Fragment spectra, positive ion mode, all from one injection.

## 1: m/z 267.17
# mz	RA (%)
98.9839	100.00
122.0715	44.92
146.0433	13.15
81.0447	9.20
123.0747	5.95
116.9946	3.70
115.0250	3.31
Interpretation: Fragments with one fitting formula: 81.0447 C4H5N2+. tR 17.2 min.

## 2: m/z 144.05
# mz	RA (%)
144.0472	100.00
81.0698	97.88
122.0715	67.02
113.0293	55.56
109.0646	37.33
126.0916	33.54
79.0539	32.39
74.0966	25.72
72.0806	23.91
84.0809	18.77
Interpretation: Unknown. tR 17.3 min.

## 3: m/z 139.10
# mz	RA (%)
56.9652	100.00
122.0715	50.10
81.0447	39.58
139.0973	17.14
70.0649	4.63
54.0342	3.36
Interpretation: Fragments with one fitting formula: 122.0715 C6H8N3+. tR 17.5 min.

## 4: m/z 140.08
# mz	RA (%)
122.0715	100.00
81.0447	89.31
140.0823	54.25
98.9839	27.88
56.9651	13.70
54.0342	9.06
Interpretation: Fragments with one fitting formula: 81.0447 C4H5N2+. tR 17.8 min.

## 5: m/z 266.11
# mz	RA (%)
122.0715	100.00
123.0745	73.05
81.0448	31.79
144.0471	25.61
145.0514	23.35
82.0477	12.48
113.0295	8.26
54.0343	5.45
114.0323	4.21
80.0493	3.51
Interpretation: Fragments with one fitting formula: 122.0715 C6H8N3+, 81.0448 C4H5N2+, 54.0343 C3H4N+. tR 17.8 min.

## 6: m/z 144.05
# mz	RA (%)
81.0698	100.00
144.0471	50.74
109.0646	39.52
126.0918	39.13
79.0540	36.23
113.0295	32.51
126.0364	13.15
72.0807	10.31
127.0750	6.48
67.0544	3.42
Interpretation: Not annotated. tR 18.0 min.

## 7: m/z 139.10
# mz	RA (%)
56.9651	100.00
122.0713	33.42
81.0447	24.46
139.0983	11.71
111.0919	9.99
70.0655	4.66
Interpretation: Fragments with one fitting formula: 111.0919 C6H11N2+. tR 18.3 min.

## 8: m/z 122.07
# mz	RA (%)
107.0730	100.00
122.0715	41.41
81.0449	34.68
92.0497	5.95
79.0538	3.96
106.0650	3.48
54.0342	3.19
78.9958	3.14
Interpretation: Fragments with one fitting formula: 92.0497 C6H6N+, 81.0449 C4H5N2+. tR 18.4 min.

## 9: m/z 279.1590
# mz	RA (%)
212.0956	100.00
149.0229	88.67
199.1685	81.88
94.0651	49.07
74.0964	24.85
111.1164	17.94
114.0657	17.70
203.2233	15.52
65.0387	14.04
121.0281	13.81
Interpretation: Fragments with one fitting formula: 149.0229 C8H5O3+, 121.0281 C7H5O2+, 114.0657 C4H8N3O+, 111.1164 C8H15+, 94.0651 C6H8N+, 74.0964 C4H12N+, 65.0387 C5H5+. Commonly read as 149.0229 (phthalate), though other structures fit. tR 19.8 min.

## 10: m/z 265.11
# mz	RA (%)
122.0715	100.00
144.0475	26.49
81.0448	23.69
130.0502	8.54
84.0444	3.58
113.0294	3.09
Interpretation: Fragments with one fitting formula: 122.0715 C6H8N3+, 81.0448 C4H5N2+. tR 20.8 min.

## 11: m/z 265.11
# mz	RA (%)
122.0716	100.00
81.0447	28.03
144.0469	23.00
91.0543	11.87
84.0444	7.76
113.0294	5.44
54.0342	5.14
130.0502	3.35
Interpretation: Fragments with one fitting formula: 91.0543 C7H7+, 84.0444 C4H6NO+, 81.0447 C4H5N2+, 54.0342 C3H4N+. tR 21.4 min.

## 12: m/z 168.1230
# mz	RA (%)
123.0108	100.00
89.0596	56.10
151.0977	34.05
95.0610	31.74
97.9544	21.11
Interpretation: Fragments with one fitting formula: 151.0977 C7H11N4+. tR 21.5 min.

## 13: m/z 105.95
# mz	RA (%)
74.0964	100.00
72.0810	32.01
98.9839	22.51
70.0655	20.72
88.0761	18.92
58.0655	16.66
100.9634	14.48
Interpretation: Unknown. tR 23.8 min.

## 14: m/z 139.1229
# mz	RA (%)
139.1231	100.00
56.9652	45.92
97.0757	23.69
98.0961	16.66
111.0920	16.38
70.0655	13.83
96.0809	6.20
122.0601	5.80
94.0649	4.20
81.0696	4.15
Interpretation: Fragments with one fitting formula: 111.0920 C6H11N2+, 98.0961 C6H12N+, 97.0757 C5H9N2+, 96.0809 C6H10N+, 94.0649 C6H8N+, 81.0696 C6H9+, 70.0655 C4H8N+. Commonly read as 70.0655 (proline immonium), though other structures fit. tR 24.0 min.

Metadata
Organism or sample type: Homo sapiens
Acquired on: Q Exactive
Sample metadata: material: urine; method: pHILIC, Q Exactive, positive mode MS/MS; smoking: ExSmoker; extract: chloroform/methanol/water (1:3:1); clinical group: resistant hypertension patients
Data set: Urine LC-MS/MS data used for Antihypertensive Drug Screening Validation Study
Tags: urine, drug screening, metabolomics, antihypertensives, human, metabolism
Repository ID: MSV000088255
